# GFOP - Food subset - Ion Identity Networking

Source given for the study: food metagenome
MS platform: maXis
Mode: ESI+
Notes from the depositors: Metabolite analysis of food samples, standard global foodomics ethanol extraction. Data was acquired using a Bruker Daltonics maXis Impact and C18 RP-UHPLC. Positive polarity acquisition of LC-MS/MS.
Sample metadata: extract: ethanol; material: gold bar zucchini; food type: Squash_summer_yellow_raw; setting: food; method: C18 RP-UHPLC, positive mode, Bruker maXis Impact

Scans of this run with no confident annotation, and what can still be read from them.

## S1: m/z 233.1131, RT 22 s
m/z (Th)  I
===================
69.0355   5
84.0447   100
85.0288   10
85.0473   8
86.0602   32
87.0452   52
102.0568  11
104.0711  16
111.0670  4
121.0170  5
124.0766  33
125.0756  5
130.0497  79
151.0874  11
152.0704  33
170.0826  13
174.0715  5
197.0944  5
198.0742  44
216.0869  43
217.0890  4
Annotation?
Tentatively gamma-Glutamyl-GABA, NC(CCC(=O)NCCCC(=O)O)C(=O)O (C9H16N2O5, [M+H]+). Likely class: Carboxylic acids and derivatives. (p = 0.52).
Chance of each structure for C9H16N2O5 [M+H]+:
- gamma-Glutamyl-GABA, NC(CCC(=O)NCCCC(=O)O)C(=O)O (52%)
- not listed (48%)
Fragment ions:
- 84.0447 = C4H6NO+
- 85.0288 = C4H5O2+
- 86.0602 = C4H8NO+
- 87.0452 = C4H7O2+
- 104.0711 = C4H10NO2+
- 124.0766 = C7H10NO+
- 130.0497 = C5H8NO3+
- 151.0874 = C8H11N2O+ loss of CH6O4
- 152.0704 = C8H10NO2+ loss of CH7NO3
- 170.0826 = C8H12NO3+ loss of CH5NO2
- 216.0869 = C9H14NO5+ loss of NH3

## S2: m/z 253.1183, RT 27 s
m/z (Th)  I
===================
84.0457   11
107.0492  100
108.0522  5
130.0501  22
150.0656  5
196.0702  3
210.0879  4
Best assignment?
Tentatively NC(CCC(=O)NCc1ccccc1O)C(=O)O or a related isomer (C12H16N2O4, [M+H]+). Likely class: Carboxylic acids and derivatives. (p = 0.51).
Chance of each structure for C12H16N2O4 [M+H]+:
- NC(CCC(=O)NCc1ccc(O)cc1)C(=O)O (30%)
- NC(CCC(=O)NCc1ccccc1O)C(=O)O (7%)
- not listed (63%)
Fragment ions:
- 107.0492 = C7H7O+
- 130.0501 = C5H8NO3+

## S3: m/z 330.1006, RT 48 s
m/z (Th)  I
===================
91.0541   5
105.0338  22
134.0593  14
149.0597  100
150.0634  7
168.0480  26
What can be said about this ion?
Losses from the precursor: C6H10O5 to 168.0480. Candidate ion formulas, none certain: C14H20NO6S+ 0.56. If right, neutral C14H19NO6S, [M+H]+. If C14H20NO6S+: main product ions: 168.0480 C8H10NOS+, 149.0597 C9H9O2+, 134.0593 C8H8NO+, 105.0338 C7H5O+, 91.0541 C7H7+.

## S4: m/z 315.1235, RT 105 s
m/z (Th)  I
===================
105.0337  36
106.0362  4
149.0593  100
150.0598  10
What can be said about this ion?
Likely Diethylene glycol dibenzoate, O=C(OCCOCCOC(=O)c1ccccc1)c1ccccc1 or a close isomer (C18H18O5, [M+H]+). (p = 0.89).
Chance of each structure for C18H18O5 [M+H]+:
- Diethylene glycol dibenzoate, O=C(OCCOCCOC(=O)c1ccccc1)c1ccccc1 (42%)
- not listed (58%)
Fragment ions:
- 105.0337 = C7H5O+
- 149.0593 = C9H9O2+

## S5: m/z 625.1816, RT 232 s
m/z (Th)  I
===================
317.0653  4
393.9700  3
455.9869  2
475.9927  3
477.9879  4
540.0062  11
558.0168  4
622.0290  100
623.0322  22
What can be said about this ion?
Ion formula C28H33O16+; adduct and structure open. Some main peaks are unassigned, so the spectrum may be mixed.

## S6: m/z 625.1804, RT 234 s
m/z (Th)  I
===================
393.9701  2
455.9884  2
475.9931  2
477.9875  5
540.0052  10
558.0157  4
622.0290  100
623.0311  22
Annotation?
Ion formula C28H33O16+; adduct and structure open. Some main peaks are unassigned, so the spectrum may be mixed.

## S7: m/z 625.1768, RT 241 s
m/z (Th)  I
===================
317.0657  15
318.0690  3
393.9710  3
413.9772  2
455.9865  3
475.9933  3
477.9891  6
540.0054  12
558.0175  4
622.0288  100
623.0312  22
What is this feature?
Ion formula C28H33O16+; adduct and structure open. Some main peaks are unassigned, so the spectrum may be mixed.

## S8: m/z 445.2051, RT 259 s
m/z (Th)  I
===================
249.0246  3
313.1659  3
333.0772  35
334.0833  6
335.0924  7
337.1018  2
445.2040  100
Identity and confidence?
Ion formula C19H34NaO10+; adduct and structure open. This scan alone may not settle the call.

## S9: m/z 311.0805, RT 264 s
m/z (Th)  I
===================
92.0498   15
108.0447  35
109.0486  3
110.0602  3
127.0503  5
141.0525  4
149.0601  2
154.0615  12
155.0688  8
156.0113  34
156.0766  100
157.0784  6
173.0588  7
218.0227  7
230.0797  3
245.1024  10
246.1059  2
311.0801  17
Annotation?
Likely Sulfadimethoxine, COc1cc(NS(=O)(=O)c2ccc(N)cc2)nc(OC)n1 (C12H14N4O4S, [M+H]+). Likely class: Benzene and substituted derivatives. (p = 0.79).
Chance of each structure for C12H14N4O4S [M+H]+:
- Sulfadimethoxine, COc1cc(NS(=O)(=O)c2ccc(N)cc2)nc(OC)n1 (79%)
- sulphamoprine, COc1cc(OC)nc(NS(=O)(=O)c2ccc(N)cc2)n1 (9%)
- Sulfadoxine, COc1ncnc(NS(=O)(=O)c2ccc(N)cc2)c1OC (5%)
- not listed (7%)
Fragment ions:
- 92.0498 = C6H6N+ (piece *c1ccc(N)cc1)
- 108.0447 = C6H6NO+
- 127.0503 = C5H7N2O2+
- 154.0615 = C6H8N3O2+ (piece *Nc1cc(OC)nc(OC)n1)
- 156.0113 = C6H6NO2S+ (piece *S(=O)(=O)c1ccc(N)cc1)
- 156.0766 = C6H10N3O2+ (piece *Nc1cc(OC)nc(OC)n1)
- 218.0227 = C6H8N3O4S+ (piece *S(=O)(=O)Nc1cc(OC)nc(OC)n1)
- 245.1024 = C12H13N4O2+ loss of H2O2S
- 311.0801 = C12H15N4O4S+ (precursor)

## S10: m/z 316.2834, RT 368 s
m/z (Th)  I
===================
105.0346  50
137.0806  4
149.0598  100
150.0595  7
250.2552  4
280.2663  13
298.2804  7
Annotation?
Best ion formula, uncertain: C18H38NO3+.

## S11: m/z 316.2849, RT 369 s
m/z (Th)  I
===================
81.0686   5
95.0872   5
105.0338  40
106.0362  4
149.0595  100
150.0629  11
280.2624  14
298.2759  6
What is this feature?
C18H38NO3+; most likely C18H37NO3 as [M+H]+. No structure assigned.

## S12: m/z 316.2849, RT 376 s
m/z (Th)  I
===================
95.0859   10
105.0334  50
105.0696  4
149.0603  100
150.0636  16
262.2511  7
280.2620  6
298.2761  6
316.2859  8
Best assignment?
Best ion formula, uncertain: C18H38NO3+.

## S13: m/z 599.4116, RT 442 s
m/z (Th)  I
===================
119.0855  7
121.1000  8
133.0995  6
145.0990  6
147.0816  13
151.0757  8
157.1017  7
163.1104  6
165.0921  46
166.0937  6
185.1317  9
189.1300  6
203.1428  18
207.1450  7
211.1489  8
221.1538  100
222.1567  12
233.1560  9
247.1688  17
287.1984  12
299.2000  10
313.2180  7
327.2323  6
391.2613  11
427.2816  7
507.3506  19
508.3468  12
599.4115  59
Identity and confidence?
Best ion formula, uncertain: C40H55O4+. Likely class: Prenol lipids. (p = 0.76).
Fragment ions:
- 119.0855 = C9H11+
- 147.0816 = C10H11O+
- 151.0757 = C9H11O2+
- 157.1017 = C12H13+
- 165.0921 = C10H13O2+
- 185.1317 = C14H17+
- 203.1428 = C14H19O+
- 211.1489 = C16H19+
- 221.1538 = C14H21O2+
- 247.1688 = C16H23O2+
- 299.2000 = C20H27O2+
- 313.2180 = C21H29O2+
- 327.2323 = C22H31O2+
- 391.2613 = C27H35O2+
- 507.3506 = C33H47O4+ loss of C7H8
- 599.4115 = C40H55O4+ (precursor)

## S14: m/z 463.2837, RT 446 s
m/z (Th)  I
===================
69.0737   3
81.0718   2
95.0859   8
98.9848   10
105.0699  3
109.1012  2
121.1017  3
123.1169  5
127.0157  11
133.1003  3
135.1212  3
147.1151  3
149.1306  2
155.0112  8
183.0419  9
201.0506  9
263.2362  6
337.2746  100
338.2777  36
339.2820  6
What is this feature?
Tentatively CCCCCC=CCC=CCCCCCCCC(=O)OCC(O)COP(=O)(O)OCC or a related isomer (C23H43O7P, [M+H]+). Likely class: Glycerophospholipids. (p = 0.52).
Chance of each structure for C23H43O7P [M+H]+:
- CCCCCC=CCC=CCCCCCCCC(=O)OCC(O)COP(=O)(O)OCC (41%)
- CCCCCC=CCC=CCCCCCCCC(=O)OC(CO)COP(=O)(O)OCC (in silico) (5%)
- not listed (54%)
Fragment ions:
- 95.0859 = C7H11+
- 98.9848 = H4O4P+
- 123.1169 = C9H15+
- 127.0157 = C2H8O4P+
- 155.0112 = C3H8O5P+
- 183.0419 = C5H12O5P+
- 263.2362 = C18H31O+
- 337.2746 = C21H37O3+

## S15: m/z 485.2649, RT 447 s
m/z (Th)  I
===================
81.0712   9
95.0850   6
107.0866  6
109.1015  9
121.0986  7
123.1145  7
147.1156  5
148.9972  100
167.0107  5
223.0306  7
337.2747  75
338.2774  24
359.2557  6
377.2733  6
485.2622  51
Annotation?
Tentatively CCCCCC=CCC=CCCCCCCCC(=O)OCC(O)COP(=O)(O)OCC or a related isomer (C23H43O7P, [M+Na]+). Likely class: Glycerophospholipids. (p = 0.52).
Chance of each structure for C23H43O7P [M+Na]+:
- CCCCCC=CCC=CCCCCCCCC(=O)OCC(O)COP(=O)(O)OCC (35%)
- CCCCCC=CCC=CCCCCCCCC(=O)OCC(O)COP(=O)(OC)OC (in silico) (7%)
- not listed (58%)
Fragment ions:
- 95.0850 = C7H11+
- 107.0866 = C8H11+
- 109.1015 = C8H13+
- 148.9972 = C2H7NaO4P+
- 337.2747 = C21H37O3+
- 359.2557 = C21H36NaO3+
- 485.2622 = C23H43NaO7P+ (precursor)

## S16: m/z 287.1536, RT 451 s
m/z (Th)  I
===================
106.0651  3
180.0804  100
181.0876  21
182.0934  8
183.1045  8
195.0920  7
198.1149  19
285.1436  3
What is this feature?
Best ion formula, uncertain: C20H19N2+. (p = 0.72).
Fragment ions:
- 180.0804 = C13H10N+
- 195.0920 = C13H11N2+ loss of C7H8
- 198.1149 = C13H14N2+•

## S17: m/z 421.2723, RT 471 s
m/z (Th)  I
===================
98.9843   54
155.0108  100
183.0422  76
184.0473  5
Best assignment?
Best ion formula, uncertain: C21H42O6P+. (p = 0.58).
Fragment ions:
- 98.9843 = H4O4P+
- 155.0108 = C3H8O5P+
- 183.0422 = C5H12O5P+

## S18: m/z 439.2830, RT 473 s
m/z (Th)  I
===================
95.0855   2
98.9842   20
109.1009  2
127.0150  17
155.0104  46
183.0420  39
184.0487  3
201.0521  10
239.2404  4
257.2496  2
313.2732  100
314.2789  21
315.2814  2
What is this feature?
Tentatively CCCCCCCCCCCCCCCC(=O)OCC(O)COP(=O)(O)OCC or a related isomer (C21H43O7P, [M+H]+). Likely class: Glycerophospholipids. (p = 0.69).
Chance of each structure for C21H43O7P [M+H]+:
- CCCCCCCCCCCCCCCC(=O)OCC(O)COP(=O)(O)OCC (69%)
- CCCCCCCCCCCCCCCC(=O)OCC(O)COP(=O)(OC)OC (7%)
- not listed (24%)
Fragment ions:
- 98.9842 = H4O4P+
- 127.0150 = C2H8O4P+
- 155.0104 = C3H8O5P+
- 183.0420 = C5H12O5P+
- 201.0521 = C5H14O6P+
- 313.2732 = C19H37O3+

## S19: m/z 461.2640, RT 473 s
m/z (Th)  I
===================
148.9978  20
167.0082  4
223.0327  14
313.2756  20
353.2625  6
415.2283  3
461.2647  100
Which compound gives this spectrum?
Tentatively CCCCCCCCCCCCCCCC(=O)OCC(O)COP(=O)(O)OCC or a related isomer (C21H43O7P, [M+Na]+). Likely class: Glycerophospholipids. (p = 0.66).
Chance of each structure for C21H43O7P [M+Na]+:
- CCCCCCCCCCCCCCCC(=O)OCC(O)COP(=O)(O)OCC (66%)
- not listed (34%)
Fragment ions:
- 148.9978 = C2H7NaO4P+
- 167.0082 = C2H9NaO5P+
- 313.2756 = C19H37O3+
- 461.2647 = C21H43NaO7P+ (precursor)
